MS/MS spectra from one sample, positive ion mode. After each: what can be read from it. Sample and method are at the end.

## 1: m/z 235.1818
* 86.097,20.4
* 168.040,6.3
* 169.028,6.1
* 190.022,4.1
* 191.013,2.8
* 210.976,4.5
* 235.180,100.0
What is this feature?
Tentative composition C14H23N2O+. This scan alone may not settle the call. RT = 9.9 min

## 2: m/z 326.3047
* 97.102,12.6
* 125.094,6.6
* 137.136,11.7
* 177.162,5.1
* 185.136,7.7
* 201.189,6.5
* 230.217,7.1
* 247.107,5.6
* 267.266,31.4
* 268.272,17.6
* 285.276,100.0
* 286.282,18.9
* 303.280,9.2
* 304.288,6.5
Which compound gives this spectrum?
The ion is C20H40NO2+. This scan alone may not settle the call. RT = 8.1 min

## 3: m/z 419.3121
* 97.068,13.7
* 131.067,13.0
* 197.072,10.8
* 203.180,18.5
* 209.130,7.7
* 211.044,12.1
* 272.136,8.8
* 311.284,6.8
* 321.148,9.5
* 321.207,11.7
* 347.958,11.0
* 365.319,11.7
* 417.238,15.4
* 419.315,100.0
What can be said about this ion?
Tentative composition C26H43O4+. This scan alone may not settle the call. RT = 8.1 min

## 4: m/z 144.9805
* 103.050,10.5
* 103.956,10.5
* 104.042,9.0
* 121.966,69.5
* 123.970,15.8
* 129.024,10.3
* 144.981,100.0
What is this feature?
Tentative composition C2H7ClO3P+. This scan alone may not settle the call. Some main peaks are unassigned, so the spectrum may be mixed. RT = 9.1 min

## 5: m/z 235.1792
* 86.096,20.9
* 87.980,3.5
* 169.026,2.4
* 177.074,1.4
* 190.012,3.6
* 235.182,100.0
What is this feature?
Ion C14H23N2O+, likely [M+H]+ of C14H22N2O; structure open. Estimated probability 0.83. RT = 9.4 min.
Peak formulas, by exact mass: m/z 86.096 C5H12N+ | m/z 235.182 precursor

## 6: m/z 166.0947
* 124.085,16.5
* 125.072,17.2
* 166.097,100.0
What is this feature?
Tentative composition C8H12N3O+. Estimated probability 0.89. RT = 8.2 min.
Peak formulas, by exact mass: m/z 125.072 C6H9N2O+ (loss of C2H3N) | m/z 166.097 precursor

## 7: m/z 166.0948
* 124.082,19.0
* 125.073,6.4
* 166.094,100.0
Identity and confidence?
Tentative composition C6H13N3NaO+. This scan alone may not settle the call. RT = 8.3 min

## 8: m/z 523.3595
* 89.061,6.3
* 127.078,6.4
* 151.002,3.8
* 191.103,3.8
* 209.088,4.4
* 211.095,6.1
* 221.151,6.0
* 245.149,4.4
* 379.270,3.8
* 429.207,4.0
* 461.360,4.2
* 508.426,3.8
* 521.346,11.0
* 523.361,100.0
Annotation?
The ion is C28H52NaO7+. This scan alone may not settle the call. RT = 7.7 min

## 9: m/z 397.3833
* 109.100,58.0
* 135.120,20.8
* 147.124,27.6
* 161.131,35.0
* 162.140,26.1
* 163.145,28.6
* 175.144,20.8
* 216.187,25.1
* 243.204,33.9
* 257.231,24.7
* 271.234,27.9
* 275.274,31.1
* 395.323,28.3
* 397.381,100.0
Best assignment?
Tentative composition C29H49+. Some main peaks are unassigned, so the spectrum may be mixed. RT = 8.2 min

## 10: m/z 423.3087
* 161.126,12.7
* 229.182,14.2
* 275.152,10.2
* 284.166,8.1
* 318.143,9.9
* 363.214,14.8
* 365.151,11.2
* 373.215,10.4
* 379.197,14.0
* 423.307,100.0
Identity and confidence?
The ion is C23H44NaO5+. Another ion of the same compound would help confirm this. RT = 8.0 min

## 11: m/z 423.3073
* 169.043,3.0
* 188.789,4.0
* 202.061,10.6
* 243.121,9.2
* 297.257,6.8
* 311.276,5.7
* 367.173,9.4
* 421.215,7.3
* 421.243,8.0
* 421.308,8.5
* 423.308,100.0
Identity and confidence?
Tentative composition C23H44NaO5+. Another ion of the same compound would help confirm this. RT = 7.9 min

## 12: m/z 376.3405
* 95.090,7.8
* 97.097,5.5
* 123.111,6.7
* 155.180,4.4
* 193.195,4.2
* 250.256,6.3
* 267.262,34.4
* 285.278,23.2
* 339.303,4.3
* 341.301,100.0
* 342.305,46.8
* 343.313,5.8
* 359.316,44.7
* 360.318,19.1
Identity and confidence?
The ion is C21H46NO4+. This scan alone may not settle the call. RT = 7.7 min

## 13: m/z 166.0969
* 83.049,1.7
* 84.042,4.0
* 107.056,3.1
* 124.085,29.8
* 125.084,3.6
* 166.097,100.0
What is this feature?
The ion is C8H12N3O+. This scan alone may not settle the call. RT = 8.6 min

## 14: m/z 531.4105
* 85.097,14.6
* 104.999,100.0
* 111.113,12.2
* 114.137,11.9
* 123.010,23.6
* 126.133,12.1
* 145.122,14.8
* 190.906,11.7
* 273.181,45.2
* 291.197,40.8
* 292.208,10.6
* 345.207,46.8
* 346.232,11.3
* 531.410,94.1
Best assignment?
[M+H]+ of C30H58O5S; a weak lead is CCCCCCCCCCCCOC(=O)CCSCCC(=O)OCCCCCCC(O)CCCCC or something close to it. Likely class: Carboxylic acids and derivatives. Estimated probability 0.58. RT = 8.9 min.
Possible structures for C30H58O5S [M+H]+ (probability): Didodecyl 3,3'-sulphinylbispropionate, CCCCCCCCCCCCOC(=O)CC[S+]([O-])CCC(=O)OCCCCCCCCCCCC, p=14% | CCCCCCCCCCCCOC(=O)CCSCCC(=O)OCCCCCCC(O)CCCCC, p=10% | something else, p=76%
Peak formulas, by exact mass: m/z 104.999 C3H5O2S+ | m/z 123.010 C3H7O3S+ | m/z 145.122 C8H17O2+ | m/z 345.207 C18H33O4S+ | m/z 531.410 precursor

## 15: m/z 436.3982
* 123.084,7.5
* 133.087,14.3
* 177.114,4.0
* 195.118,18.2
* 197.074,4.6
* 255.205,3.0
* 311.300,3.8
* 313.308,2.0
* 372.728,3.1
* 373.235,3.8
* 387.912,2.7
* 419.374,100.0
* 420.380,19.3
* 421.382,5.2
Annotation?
Tentative composition C24H54NO5+. Another ion of the same compound would help confirm this. Estimated probability 0.83. RT = 7.9 min.
Peak formulas, by exact mass: m/z 419.374 C24H51O5+ (loss of NH3)

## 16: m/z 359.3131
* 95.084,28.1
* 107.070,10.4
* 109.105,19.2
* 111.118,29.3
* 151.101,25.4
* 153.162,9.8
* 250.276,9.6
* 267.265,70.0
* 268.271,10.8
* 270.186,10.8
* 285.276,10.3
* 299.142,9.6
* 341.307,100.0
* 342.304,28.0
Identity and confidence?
The ion is C21H43O4+. This scan alone may not settle the call. Some main peaks are unassigned, so the spectrum may be mixed. RT = 7.6 min

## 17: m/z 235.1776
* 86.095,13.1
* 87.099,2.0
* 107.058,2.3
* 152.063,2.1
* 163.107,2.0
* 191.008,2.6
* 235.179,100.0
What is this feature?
Small ions: 163.107 C6H15N2O3+, 86.095 C5H12N+. Often a marker: 86.095 (leucine or isoleucine immonium); isomers are possible. RT = 9.1 min

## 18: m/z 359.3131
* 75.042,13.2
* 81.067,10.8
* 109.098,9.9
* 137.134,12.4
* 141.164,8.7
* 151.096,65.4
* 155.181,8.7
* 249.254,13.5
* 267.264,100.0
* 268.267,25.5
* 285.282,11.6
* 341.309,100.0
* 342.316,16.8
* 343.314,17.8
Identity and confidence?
Tentative composition C21H43O4+. Some main peaks are unassigned, so the spectrum may be mixed. RT = 7.6 min

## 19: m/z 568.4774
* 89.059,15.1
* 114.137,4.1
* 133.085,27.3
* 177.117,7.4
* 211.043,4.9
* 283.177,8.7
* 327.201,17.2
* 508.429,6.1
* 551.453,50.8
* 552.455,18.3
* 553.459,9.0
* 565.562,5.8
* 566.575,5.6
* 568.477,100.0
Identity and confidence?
[M+NH4]+ of C30H62O8; a weak lead is CCCCCCCCCCCCCCCCOCCOCCOCCOCCOCCOCCOCCO or something close to it. Likely class: Organooxygen compounds. Estimated probability 0.52. RT = 7.8 min.
Possible structures for C30H62O8 [M+NH4]+ (probability): CCCCCCCCCCCCCCCCOCCOCCOCCOCCOCCOCCOCCO, p=52% | CCCCCCCCC(CCCCCC)COCCOCCOCCOCCOCCOCCOCCO, p=4% | something else, p=44%
Peak formulas, by exact mass: m/z 283.177 C12H27O7+ | m/z 327.201 C14H31O8+ | m/z 551.453 C30H63O8+ (loss of NH3) | m/z 568.477 precursor

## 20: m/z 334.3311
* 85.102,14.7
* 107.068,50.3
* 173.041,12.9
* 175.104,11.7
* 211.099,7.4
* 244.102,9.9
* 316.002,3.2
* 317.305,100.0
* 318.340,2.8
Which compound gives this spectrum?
Tentative composition C19H44NO3+. Estimated probability 0.67. RT = 7.6 min.
Peak formulas, by exact mass: m/z 85.102 C6H13+ | m/z 317.305 C19H41O3+ (loss of NH3)

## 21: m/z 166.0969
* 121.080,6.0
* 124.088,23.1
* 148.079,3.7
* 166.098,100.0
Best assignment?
Ion C8H12N3O+, likely [M+H]+ of C8H11N3O; structure open. RT = 8.3 min

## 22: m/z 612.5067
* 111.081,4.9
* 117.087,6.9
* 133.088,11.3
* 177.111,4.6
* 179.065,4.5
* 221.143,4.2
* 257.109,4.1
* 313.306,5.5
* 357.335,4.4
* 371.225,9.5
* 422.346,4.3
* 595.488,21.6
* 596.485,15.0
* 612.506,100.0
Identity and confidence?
Tentative composition C32H70NO9+. This scan alone may not settle the call. RT = 7.8 min

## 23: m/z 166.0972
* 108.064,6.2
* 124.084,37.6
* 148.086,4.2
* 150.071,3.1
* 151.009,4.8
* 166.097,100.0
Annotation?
Tentative composition C8H12N3O+. This scan alone may not settle the call. RT = 8.4 min

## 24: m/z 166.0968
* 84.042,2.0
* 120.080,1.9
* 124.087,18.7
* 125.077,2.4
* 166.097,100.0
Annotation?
Ion C8H12N3O+, likely [M+H]+ of C8H11N3O; structure open. Estimated probability 0.89. RT = 9.4 min.
Peak formulas, by exact mass: m/z 124.087 C6H10N3+ (loss of C2H2O) | m/z 166.097 precursor

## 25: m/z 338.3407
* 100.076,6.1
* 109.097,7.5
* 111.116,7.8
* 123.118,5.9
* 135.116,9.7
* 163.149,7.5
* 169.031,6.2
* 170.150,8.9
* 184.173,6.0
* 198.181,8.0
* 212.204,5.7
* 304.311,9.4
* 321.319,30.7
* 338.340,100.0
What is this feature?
The ion is C22H44NO+. RT = 8.3 min

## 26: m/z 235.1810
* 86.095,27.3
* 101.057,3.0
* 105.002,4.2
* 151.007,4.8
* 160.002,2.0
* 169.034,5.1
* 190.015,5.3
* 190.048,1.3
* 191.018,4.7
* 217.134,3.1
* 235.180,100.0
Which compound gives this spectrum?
Tentative composition C14H23N2O+. RT = 9.9 min

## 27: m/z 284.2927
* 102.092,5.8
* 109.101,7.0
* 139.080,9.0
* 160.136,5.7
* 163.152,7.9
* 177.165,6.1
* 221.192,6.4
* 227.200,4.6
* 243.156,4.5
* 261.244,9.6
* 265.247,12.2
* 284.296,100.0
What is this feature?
Tentative composition C18H38NO+. This scan alone may not settle the call. RT = 7.7 min

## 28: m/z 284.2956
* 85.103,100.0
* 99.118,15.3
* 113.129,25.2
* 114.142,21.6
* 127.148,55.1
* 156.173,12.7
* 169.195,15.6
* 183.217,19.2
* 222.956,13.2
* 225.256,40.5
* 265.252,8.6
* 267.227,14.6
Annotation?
The ion is C18H38NO+. This scan alone may not settle the call. RT = 7.9 min

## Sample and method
Species: Homo sapiens
Acquired on: maXis
Study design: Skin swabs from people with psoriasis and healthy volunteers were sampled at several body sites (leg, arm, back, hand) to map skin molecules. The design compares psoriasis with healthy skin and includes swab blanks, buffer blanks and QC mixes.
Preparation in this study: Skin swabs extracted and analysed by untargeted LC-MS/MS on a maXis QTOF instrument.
This injection: material: skin swab; clinical group: psoriasis
Study: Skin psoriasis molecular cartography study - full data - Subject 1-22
